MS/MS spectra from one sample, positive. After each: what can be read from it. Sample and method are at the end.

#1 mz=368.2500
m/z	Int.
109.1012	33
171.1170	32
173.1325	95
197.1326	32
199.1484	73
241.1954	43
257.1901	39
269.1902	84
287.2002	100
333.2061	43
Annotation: Small ions: 109.1012 C8H13+. Retention 280 s.

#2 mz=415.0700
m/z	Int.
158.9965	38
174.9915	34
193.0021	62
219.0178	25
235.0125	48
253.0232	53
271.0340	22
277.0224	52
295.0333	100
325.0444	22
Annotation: Ranked ion formulas (unconfirmed): C18H15N4O6S+ (100% of fragment height). Retention 18 s.

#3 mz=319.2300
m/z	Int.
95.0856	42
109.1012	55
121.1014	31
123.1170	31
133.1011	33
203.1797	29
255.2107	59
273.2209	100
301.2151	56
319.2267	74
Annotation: Small ions: 109.1012 C8H13+, 95.0856 C7H11+. Retention 275 s.

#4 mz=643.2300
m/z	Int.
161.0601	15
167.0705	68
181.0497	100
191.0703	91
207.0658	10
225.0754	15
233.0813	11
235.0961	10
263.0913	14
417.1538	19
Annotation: Ranked ion formulas (unconfirmed): C23H39N4O17+ (100% of fragment height). Retention 229 s.

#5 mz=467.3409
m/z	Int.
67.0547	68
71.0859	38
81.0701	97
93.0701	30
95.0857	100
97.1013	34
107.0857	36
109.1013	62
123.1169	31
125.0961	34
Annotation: Ion formula probably C27H48NO3S+. The selected precursor is its M+1 isotope peak. Retention 313 s.

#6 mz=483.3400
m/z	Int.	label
67.0546	48	C5H7+
81.0701	54	C6H9+
95.0856	46	C7H11+
97.1013	72	C7H13+
107.0858	45	C8H11+
109.1013	40	C8H13+
125.0962	100	C8H13O+
189.1122	97	C9H17O4+
277.2159	71	C18H29O2+
293.2100	46	C18H29O3+
Annotation: Ion formula probably C26H47N2O6+. The call may need more than this one scan. Retention 296 s.
Candidates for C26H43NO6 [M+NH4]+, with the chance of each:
  glycohyocholic acid, CC(CCC(=O)NCC(=O)O)C1CCC2C3C(O)C(O)C4CC(O)CCC4(C)C3CCC12C, p=7%
  CC(CCC(=O)NCC(=O)O)C1CCC2C3(O)CCC4CC(O)CCC4(C)C3CC(O)C12C, p=3%
  glycocholic acid, CC(CCC(=O)NCC(=O)O)C1CCC2C3C(O)CC4CC(O)CCC4(C)C3CC(O)C12C, p=3%
  something else, p=87%

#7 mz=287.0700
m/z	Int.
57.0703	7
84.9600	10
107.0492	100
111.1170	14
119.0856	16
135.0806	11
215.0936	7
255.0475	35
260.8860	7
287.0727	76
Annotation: Small ions: 119.0856 C9H11+, 111.1170 C8H15+, 57.0703 C4H9+. Retention 53 s.

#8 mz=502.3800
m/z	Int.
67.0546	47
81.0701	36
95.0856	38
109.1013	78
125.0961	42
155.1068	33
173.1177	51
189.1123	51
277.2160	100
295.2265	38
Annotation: Small ions: 109.1013 C8H13+, 95.0856 C7H11+, 81.0701 C6H9+, 67.0546 C5H7+. Retention 301 s.

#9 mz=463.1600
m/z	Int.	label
71.0495	20	C4H7O+
85.0286	42	C4H5O2+
91.0540	52	C7H7+
97.0286	18	C5H5O2+
105.0337	61	C7H5O+
145.0498	8	C6H9O4+
205.0475	89
266.0754	16
359.0273	9
463.1578	100	C23H27O10+ (precursor)
Annotation: Ion formula probably C23H27O10+. Retention 115 s.

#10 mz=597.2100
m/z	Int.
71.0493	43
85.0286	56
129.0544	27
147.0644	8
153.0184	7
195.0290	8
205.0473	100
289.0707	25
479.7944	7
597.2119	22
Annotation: Small ions: 85.0286 C4H5O2+. Ranked ion formulas (unconfirmed): C33H34NaO9+ (86% of fragment height). Retention 115 s.

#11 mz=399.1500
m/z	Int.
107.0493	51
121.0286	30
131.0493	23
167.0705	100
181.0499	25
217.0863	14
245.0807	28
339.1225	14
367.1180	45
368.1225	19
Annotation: Not annotated. Retention 221 s.

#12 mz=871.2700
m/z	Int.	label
107.0491	100	C7H7O+
133.0264	33	C6H6NaO2+
137.0598	29	C8H9O2+
162.0287	11	C7H7NaO3+•
167.0704	47	C9H11O3+
179.0318	31	C7H8NaO4+
181.0498	44	C9H9O4+
273.0731	28	C13H14NaO5+
447.1272	31
541.1644	22
Annotation: Ion formula probably C40H48NaO20+. Retention 205 s.

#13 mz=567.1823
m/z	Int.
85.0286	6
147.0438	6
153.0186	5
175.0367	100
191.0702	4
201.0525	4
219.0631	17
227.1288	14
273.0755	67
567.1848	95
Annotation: Small ions: 85.0286 C4H5O2+. Ranked ion formulas (unconfirmed): C28H32NaO11+ (93% of fragment height). Retention 155 s.

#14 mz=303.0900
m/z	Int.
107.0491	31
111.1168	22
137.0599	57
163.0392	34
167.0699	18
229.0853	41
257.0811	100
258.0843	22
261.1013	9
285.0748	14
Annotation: Small ions: 111.1168 C8H15+. Retention 145 s.

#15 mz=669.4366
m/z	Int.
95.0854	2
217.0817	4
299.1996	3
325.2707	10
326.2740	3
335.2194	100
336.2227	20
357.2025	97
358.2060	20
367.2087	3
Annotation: Ion formula probably C40H61O8+. This ion alone may not settle the call. Retention 287 s.

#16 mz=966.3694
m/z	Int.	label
121.0284	82	C7H5O2+
137.0598	65	C8H9O2+
167.0703	100	C9H11O3+
181.0497	38	C9H9O4+
191.0704	18	C11H11O3+
233.0809	16	C13H13O4+
234.0882	18	C13H14O4+•
235.0959	15	C13H15O4+
315.1227	16	C18H19O5+
369.1368	17
Annotation: Ion formula probably C49H60NO19+. This scan alone may not settle the call. Retention 224 s.

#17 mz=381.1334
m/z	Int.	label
167.0703	10	C9H11O3+
301.1789	13
306.0882	13	C19H14O4+•
321.1111	14	C20H17O4+ (C2H4O2 lost)
347.1848	15
349.1075	14	C21H17O5+ (CH4O lost)
350.1139	9	C21H18O5+•
351.0863	11	C20H15O6+ (C2H6 lost)
366.1100	21	C21H18O6+•
381.1343	100	C22H21O6+ (precursor)
Annotation: Ion formula probably C22H21O6+. Retention 229 s.

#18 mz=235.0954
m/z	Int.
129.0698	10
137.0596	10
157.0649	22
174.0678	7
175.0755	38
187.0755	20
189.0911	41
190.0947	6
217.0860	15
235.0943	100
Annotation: Ion formula probably C11H16NaO4+. This ion alone may not settle the call. Retention 155 s.

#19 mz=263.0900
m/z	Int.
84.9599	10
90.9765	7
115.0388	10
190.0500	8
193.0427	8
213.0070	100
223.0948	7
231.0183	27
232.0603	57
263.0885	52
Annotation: Ion formula probably C12H16NaO5+. This ion alone may not settle the call. Some main peaks are unassigned, so the spectrum may be mixed. Retention 81 s.

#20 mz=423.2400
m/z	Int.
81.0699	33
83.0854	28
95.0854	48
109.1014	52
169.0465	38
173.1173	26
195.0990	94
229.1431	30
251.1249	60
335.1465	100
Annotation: Small ions: 109.1014 C8H13+, 95.0854 C7H11+, 83.0854 C6H11+, 81.0699 C6H9+. Retention 271 s.

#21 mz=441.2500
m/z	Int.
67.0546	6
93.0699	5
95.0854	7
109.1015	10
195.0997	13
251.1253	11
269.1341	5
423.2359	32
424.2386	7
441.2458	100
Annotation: Small ions: 109.1015 C8H13+, 95.0854 C7H11+, 93.0699 C7H9+, 67.0546 C5H7+. Retention 278 s.

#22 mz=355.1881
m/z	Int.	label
81.0701	37	C6H9+
93.0700	25	C7H9+
95.0856	31	C7H11+
109.1013	24	C8H13+
121.1012	22	C9H13+
310.1897	26	C19H27NaO2+•
321.1827	52
321.2411	30
337.1776	30	C20H26NaO3+ (H2O lost)
355.1884	100	C20H28NaO4+ (precursor)
Annotation: C20H28NaO4+; most likely C20H28O4 as [M+Na]+. No structure assigned. Retention 310 s.
Candidates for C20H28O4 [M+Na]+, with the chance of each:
  CC(C)c1ccc2c(c1)C(OO)CC1C(C)(C(=O)O)CCCC21C, p=18%
  CC1=CC2OC(=O)C(C)=C2CCC(C)=CCCC(C)(OO)C=CC1 (in silico), p=3%
  CC(C)(OO)c1ccc2c(c1)CCC1C(C)(C(=O)O)CCCC21C, p=3%
  C=C1CCC=C(C)CCC2=C(C)C(=O)OC2C=C(C)CCC1OO (in silico), p=3%
  something else, p=73%

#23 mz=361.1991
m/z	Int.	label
67.0546	13	C5H7+
79.0544	9	C6H7+
81.0701	14	C6H9+
93.0700	14	C7H9+
95.0856	14	C7H11+
109.1012	10	C8H13+
125.0961	10	C8H13O+
139.1116	10	C9H15O+
291.1954	9	C18H27O3+ (CH3NaO2 lost)
361.1989	100	C19H30NaO5+ (precursor)
Annotation: Ion formula probably C19H30NaO5+. This ion alone may not settle the call. Retention 244 s.

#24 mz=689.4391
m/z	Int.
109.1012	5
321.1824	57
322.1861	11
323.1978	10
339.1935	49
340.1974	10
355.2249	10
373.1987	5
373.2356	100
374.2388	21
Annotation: Ranked ion formulas (unconfirmed): C36H66O10P+ (100% of fragment height). Retention 302 s.

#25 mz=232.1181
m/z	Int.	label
71.0495	98	C4H7O+
85.0287	50	C4H5O2+
86.0966	59	C5H12N+
98.0602	48	C5H8NO+
113.9637	74
152.0708	70	C8H10NO2+ (C2H8O3 lost)
182.0812	77	C9H12NO3+ (CH6O2 lost)
199.0574	51
214.1072	96	C10H16NO4+ (H2O lost)
232.1180	100	C10H18NO5+ (precursor)
Annotation: Ion formula probably C10H18NO5+. Retention 22 s.
Candidates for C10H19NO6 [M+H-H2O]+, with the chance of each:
  CCCC(=O)NC1C(O)OC(CO)C(O)C1O, p=15%
  something else, p=85%

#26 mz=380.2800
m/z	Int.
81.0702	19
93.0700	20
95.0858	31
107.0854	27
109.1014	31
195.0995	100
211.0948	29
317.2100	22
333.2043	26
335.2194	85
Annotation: The ion is C22H38NO4+. This scan alone may not settle the call. Retention 267 s.

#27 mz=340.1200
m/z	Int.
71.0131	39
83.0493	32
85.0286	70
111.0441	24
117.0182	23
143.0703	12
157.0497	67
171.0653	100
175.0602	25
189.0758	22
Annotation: Small ions: 85.0286 C4H5O2+, 71.0131 C3H3O2+. Ranked ion formulas (unconfirmed): C16H22NO5S+ (94% of fragment height); C19H18NO5+ (94% of fragment height). Retention 20 s.

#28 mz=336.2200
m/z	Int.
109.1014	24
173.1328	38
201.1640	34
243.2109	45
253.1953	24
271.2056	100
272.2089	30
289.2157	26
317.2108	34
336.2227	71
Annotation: Small ions: 173.1328 C13H17+, 109.1014 C8H13+. Retention 279 s.

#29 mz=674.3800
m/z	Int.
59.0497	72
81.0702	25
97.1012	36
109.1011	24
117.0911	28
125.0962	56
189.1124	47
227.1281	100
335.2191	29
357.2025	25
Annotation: Small ions: 109.1011 C8H13+, 97.1012 C7H13+, 81.0702 C6H9+, 59.0497 C3H7O+. Retention 296 s.

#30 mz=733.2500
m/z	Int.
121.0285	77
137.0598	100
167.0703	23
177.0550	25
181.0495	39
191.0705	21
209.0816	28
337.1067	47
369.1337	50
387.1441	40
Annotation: Ranked ion formulas (unconfirmed): C39H41O14+ (94% of fragment height); C27H45N2O21+ (100% of fragment height). Retention 248 s.

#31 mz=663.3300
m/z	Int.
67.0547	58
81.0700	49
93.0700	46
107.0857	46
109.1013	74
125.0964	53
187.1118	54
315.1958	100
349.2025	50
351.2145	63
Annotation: Small ions: 109.1013 C8H13+, 107.0857 C8H11+, 93.0700 C7H9+, 81.0700 C6H9+, 67.0547 C5H7+. Retention 306 s.

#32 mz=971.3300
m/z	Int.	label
131.0494	17	C9H7O+
137.0599	32	C8H9O2+
163.0760	29	C10H11O2+
167.0705	50	C9H11O3+
175.0367	73	C8H8NaO3+
181.0494	22	C9H9O4+
191.0703	25	C11H11O3+
205.0475	100	C9H10NaO4+
207.0651	22	C11H11O4+
401.1209	22
Annotation: Ion formula probably C49H56NaO19+. This ion alone may not settle the call. Retention 213 s.

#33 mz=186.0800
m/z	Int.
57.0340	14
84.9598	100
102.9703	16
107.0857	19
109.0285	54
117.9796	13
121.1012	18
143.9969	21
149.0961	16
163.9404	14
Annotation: Small ions: 121.1012 C9H13+, 107.0857 C8H11+. Retention 126 s.

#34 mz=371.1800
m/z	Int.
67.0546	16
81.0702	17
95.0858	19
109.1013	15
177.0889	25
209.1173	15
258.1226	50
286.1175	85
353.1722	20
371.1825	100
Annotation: Small ions: 109.1013 C8H13+, 95.0858 C7H11+, 81.0702 C6H9+, 67.0546 C5H7+. Ranked ion formulas (unconfirmed): C17H27N2O7+ (90% of fragment height). Retention 274 s.

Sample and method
Instrument: Q Exactive
Run type: medium control
Material: bedding
Title: ONR RatStudy
